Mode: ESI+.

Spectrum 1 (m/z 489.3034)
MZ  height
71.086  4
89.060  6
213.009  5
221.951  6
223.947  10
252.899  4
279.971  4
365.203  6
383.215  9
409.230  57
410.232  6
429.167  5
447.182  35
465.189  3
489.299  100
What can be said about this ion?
Low-mass fragments fit 89.060 C4H9O2+, 71.086 C5H11+. RT = 20.7 min

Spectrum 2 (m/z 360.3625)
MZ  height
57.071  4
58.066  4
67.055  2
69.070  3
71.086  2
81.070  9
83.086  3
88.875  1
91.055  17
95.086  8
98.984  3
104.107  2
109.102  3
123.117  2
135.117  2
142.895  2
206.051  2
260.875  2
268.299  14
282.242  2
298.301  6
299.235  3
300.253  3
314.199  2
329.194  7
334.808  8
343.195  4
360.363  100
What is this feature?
[M]+ of C25H46N; a weak lead is Cetalkonium, CCCCCCCCCCCCCCCC[N+](C)(C)Cc1ccccc1 or something close to it. RT = 20.7 min

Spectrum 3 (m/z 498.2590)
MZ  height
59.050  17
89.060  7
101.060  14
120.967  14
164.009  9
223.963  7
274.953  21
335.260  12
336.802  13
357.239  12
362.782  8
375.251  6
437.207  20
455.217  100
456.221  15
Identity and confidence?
Likely the lipid LPE 18:3 (C23H42NO7P, [M+Na]+). RT = 20.8 min.
Peaks: 455.217 = C21H37NaO7P+ | 437.207 = C21H35NaO6P+ | 375.251 = C21H36NaO4+ | 335.260 = C21H35O3+ | 164.009 = C2H8NNaO4P+ | 101.060 = C5H9O2+ | 89.060 = C4H9O2+ | 59.050 = C3H7O+

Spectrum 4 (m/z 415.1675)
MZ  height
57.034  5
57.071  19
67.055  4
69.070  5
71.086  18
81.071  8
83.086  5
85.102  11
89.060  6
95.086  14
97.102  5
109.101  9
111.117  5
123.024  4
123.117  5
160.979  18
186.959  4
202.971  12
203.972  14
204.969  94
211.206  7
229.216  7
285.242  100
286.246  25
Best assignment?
Low-mass fragments fit 109.101 C8H13+, 97.102 C7H13+, 95.086 C7H11+, 89.060 C4H9O2+, 85.102 C6H13+, 81.071 C6H9+, 71.086 C5H11+, 69.070 C5H9+. RT = 20.8 min

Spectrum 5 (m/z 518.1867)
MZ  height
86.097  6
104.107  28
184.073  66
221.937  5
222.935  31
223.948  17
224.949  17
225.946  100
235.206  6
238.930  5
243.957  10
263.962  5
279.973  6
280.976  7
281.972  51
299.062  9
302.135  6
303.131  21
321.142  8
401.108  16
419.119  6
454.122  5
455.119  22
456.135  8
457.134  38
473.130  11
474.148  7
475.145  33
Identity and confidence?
Losses from the precursor: C2H7N to 473.130. Low-mass fragments fit 104.107 C5H14NO+, 86.097 C5H12N+. RT = 20.8 min

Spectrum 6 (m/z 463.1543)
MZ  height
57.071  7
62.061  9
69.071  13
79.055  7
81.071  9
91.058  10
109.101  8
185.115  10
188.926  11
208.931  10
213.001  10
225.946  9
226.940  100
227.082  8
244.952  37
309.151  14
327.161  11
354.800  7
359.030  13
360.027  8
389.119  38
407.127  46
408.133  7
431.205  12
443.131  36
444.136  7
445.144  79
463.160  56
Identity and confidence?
Low-mass fragments fit 109.101 C8H13+, 81.071 C6H9+, 69.071 C5H9+. RT = 20.7 min

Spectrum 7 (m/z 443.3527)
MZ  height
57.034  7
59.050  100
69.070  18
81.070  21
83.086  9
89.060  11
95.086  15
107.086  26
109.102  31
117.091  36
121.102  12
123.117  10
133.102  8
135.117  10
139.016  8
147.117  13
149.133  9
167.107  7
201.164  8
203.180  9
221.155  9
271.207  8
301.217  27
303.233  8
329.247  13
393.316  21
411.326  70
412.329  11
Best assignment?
Ion C29H47O3+, likely [M+H]+ of C29H46O3; structure open. RT = 20.6 min.
Peaks: 411.326 = C28H43O2+ | 393.316 = C28H41O+ | 303.233 = C20H31O2+ | 301.217 = C20H29O2+ | 271.207 = C19H27O+ | 221.155 = C14H21O2+ | 203.180 = C15H23+ | 201.164 = C15H21+ | 167.107 = C10H15O2+ | 149.133 = C11H17+ | 147.117 = C11H15+ | 135.117 = C10H15+ | 133.102 = C10H13+ | 123.117 = C9H15+ | 121.102 = C9H13+ | 117.091 = C6H13O2+ | 109.102 = C8H13+ | 107.086 = C8H11+ | 95.086 = C7H11+ | 83.086 = C6H11+ | 81.070 = C6H9+ | 69.070 = C5H9+ | 59.050 = C3H7O+ | 57.034 = C3H5O+

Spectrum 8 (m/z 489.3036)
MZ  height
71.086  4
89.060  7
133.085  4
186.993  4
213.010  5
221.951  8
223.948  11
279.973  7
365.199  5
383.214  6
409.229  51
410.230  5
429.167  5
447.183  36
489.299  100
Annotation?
Low-mass fragments fit 89.060 C4H9O2+, 71.086 C5H11+. RT = 20.8 min

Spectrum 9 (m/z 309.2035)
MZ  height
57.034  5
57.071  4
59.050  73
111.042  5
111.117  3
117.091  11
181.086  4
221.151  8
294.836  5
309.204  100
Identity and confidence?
Tentatively 2,2,4-Trimethyl-1,3-pentadienol diisobutyrate, CC(C)C(=O)OCC(C)(C)C(OC(=O)C(C)C)C(C)C (C16H30O4, [M+Na]+). RT = 20.9 min.
Structure candidates for C16H30O4 [M+Na]+, most likely first: 2,2,4-Trimethyl-1,3-pentadienol diisobutyrate, CC(C)C(=O)OCC(C)(C)C(OC(=O)C(C)C)C(C)C 52% | not listed 48%
Peaks: 309.204 = C16H30NaO4+ (precursor) | 221.151 = C12H22NaO2+ | 117.091 = C6H13O2+ | 111.117 = C8H15+ | 111.042 = C4H8NaO2+ | 59.050 = C3H7O+ | 57.071 = C4H9+ | 57.034 = C3H5O+

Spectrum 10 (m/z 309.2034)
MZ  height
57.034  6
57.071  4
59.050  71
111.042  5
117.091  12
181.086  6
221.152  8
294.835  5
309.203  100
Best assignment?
Tentatively 2,2,4-Trimethyl-1,3-pentadienol diisobutyrate, CC(C)C(=O)OCC(C)(C)C(OC(=O)C(C)C)C(C)C (C16H30O4, [M+Na]+). RT = 20.8 min.
Structure candidates for C16H30O4 [M+Na]+, most likely first: 2,2,4-Trimethyl-1,3-pentadienol diisobutyrate, CC(C)C(=O)OCC(C)(C)C(OC(=O)C(C)C)C(C)C 52% | not listed 48%
Peaks: 309.203 = C16H30NaO4+ (precursor) | 221.152 = C12H22NaO2+ | 117.091 = C6H13O2+ | 111.042 = C4H8NaO2+ | 59.050 = C3H7O+ | 57.071 = C4H9+ | 57.034 = C3H5O+

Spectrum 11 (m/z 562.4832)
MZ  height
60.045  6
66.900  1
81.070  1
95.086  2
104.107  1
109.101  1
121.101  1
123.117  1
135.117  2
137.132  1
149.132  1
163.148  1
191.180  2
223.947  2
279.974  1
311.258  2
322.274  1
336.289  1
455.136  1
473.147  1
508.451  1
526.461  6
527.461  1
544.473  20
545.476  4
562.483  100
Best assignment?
[M+H]+ of C35H63NO4; a weak lead is 35-aminobacteriohopane-31,32,33,34-tetrol, CC(CC(O)C(O)C(O)C(O)CN)C1CCC2(C)C1CCC1(C)C2CCC2C3(C)CCCC(C)(C)C3CCC21C or something close to it. RT = 20.6 min.
Structure candidates for C35H63NO4 [M+H]+, most likely first: 35-aminobacteriohopane-31,32,33,34-tetrol, CC(CC(O)C(O)C(O)C(O)CN)C1CCC2(C)C1CCC1(C)C2CCC2C3(C)CCCC(C)(C)C3CCC21C 37% | CC1(C)CCCC2(C)C1CCC1(C)C2CCC2C3(C)CCC(C(CO)CCC(O)C(O)C(O)CN)C3CCC21C (in silico) 3% | not listed 60%
Peaks: 562.483 = C35H64NO4+ (precursor) | 544.473 = C35H62NO3+ | 526.461 = C35H60NO2+ | 322.274 = C20H36NO2+ | 311.258 = C19H35O3+ | 191.180 = C14H23+ | 163.148 = C12H19+ | 149.132 = C11H17+ | 137.132 = C10H17+ | 135.117 = C10H15+ | 123.117 = C9H15+ | 121.101 = C9H13+ | 109.101 = C8H13+ | 104.107 = C5H14NO+ | 95.086 = C7H11+ | 81.070 = C6H9+ | 60.045 = C2H6NO+

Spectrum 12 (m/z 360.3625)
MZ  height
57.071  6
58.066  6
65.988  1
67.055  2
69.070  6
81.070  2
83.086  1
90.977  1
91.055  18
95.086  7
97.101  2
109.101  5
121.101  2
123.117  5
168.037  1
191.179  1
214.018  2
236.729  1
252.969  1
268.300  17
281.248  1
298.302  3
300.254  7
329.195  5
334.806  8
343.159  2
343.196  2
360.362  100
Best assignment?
Likely Cetalkonium, CCCCCCCCCCCCCCCC[N+](C)(C)Cc1ccccc1 or a close isomer (C25H46N, [M]+). Likely class: Benzene and substituted derivatives. RT = 20.8 min.
Structure candidates for C25H46N [M]+, most likely first: Cetalkonium, CCCCCCCCCCCCCCCC[N+](C)(C)Cc1ccccc1 78% | not listed 22%
Peaks: 360.362 = C25H46N+ (precursor) | 123.117 = C9H15+ | 121.101 = C9H13+ | 109.101 = C8H13+ | 97.101 = C7H13+ | 95.086 = C7H11+ | 91.055 = C7H7+ | 83.086 = C6H11+ | 81.070 = C6H9+ | 69.070 = C5H9+ | 67.055 = C5H7+ | 58.066 = C3H8N+ | 57.071 = C4H9+

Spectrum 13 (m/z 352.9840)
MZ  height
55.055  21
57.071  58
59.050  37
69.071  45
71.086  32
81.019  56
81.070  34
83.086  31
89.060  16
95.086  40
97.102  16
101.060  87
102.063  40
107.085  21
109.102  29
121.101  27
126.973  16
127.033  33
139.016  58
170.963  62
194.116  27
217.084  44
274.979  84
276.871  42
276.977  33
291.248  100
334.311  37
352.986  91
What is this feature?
Low-mass fragments fit 121.101 C9H13+, 109.102 C8H13+, 107.085 C8H11+, 101.060 C5H9O2+, 97.102 C7H13+, 95.086 C7H11+, 89.060 C4H9O2+, 83.086 C6H11+, 81.070 C6H9+, 71.086 C5H11+, 69.071 C5H9+, 59.050 C3H7O+. RT = 20.7 min

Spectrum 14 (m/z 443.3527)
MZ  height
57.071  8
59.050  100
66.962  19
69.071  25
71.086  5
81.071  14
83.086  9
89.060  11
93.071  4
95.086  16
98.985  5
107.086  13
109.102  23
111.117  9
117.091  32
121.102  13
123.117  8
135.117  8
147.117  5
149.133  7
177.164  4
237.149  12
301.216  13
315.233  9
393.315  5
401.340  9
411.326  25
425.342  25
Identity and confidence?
Ion formula probably C29H47O3+. RT = 20.8 min.
Peaks: 425.342 = C29H45O2+ | 411.326 = C28H43O2+ | 315.233 = C21H31O2+ | 301.216 = C20H29O2+ | 237.149 = C14H21O3+ | 177.164 = C13H21+ | 149.133 = C11H17+ | 147.117 = C11H15+ | 135.117 = C10H15+ | 123.117 = C9H15+ | 121.102 = C9H13+ | 117.091 = C6H13O2+ | 111.117 = C8H15+ | 109.102 = C8H13+ | 107.086 = C8H11+ | 95.086 = C7H11+ | 93.071 = C7H9+ | 83.086 = C6H11+ | 81.071 = C6H9+ | 71.086 = C5H11+ | 69.071 = C5H9+ | 59.050 = C3H7O+ | 57.071 = C4H9+

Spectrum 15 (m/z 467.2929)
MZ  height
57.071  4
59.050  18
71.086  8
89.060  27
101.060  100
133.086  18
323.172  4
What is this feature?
Low-mass fragments fit 101.060 C5H9O2+, 89.060 C4H9O2+, 71.086 C5H11+. RT = 20.8 min

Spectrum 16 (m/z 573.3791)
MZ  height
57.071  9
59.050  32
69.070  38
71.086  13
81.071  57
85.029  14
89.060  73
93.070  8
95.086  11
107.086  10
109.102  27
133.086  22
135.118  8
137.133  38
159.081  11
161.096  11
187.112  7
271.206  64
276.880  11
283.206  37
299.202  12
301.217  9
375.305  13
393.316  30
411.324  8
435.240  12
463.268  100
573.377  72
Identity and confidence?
Losses from the precursor: C6H12O6 to 393.316. Low-mass fragments fit 137.133 C10H17+, 135.118 C10H15+, 133.086 C6H13O3+, 109.102 C8H13+, 107.086 C8H11+, 95.086 C7H11+, 93.070 C7H9+, 89.060 C4H9O2+, 85.029 C4H5O2+, 81.071 C6H9+, 71.086 C5H11+, 69.070 C5H9+. RT = 20.6 min

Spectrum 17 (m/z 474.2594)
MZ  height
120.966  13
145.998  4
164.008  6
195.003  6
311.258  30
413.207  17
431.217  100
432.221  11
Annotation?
Tentatively the lipid LPE 16:1 (C21H42NO7P, [M+Na]+). RT = 20.7 min.
Peaks: 431.217 = C19H37NaO7P+ | 413.207 = C19H35NaO6P+ | 311.258 = C19H35O3+ | 195.003 = C3H9NaO6P+ | 164.008 = C2H8NNaO4P+ | 145.998 = C2H6NNaO3P+

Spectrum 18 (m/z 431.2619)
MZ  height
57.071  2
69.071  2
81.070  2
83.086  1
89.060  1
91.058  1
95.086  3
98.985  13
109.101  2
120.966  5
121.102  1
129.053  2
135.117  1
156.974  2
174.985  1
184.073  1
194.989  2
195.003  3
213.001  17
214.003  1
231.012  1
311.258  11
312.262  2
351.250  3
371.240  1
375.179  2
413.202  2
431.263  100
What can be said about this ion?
Ion C20H40NaO8+, likely [M+Na]+ of C20H40O8; structure open. This ion alone may not settle the call. RT = 20.7 min.
Peaks: 431.263 = C20H40NaO8+ (precursor) | 371.240 = C18H36NaO6+ | 311.258 = C19H35O3+ | 174.985 = C3H4NaO7+ | 135.117 = C10H15+ | 129.053 = C4H10NaO3+ | 121.102 = C9H13+ | 109.101 = C8H13+ | 95.086 = C7H11+ | 89.060 = C4H9O2+ | 83.086 = C6H11+ | 81.070 = C6H9+ | 69.071 = C5H9+ | 57.071 = C4H9+

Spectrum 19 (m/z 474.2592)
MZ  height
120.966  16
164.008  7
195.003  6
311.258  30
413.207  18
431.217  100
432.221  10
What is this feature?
Tentatively the lipid LPE 16:1 (C21H42NO7P, [M+Na]+). RT = 20.9 min.
Peaks: 431.217 = C19H37NaO7P+ | 413.207 = C19H35NaO6P+ | 311.258 = C19H35O3+ | 195.003 = C3H9NaO6P+ | 164.008 = C2H8NNaO4P+

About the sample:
Source: Bathymodiolus azoricus
Mass spectrometer: Q Exactive
Study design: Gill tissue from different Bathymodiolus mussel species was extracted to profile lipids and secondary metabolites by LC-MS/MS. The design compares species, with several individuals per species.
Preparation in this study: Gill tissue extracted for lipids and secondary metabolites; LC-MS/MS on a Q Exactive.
Material: gill tissue
Title: Bathymodiolus comp
Keywords: metabolomics
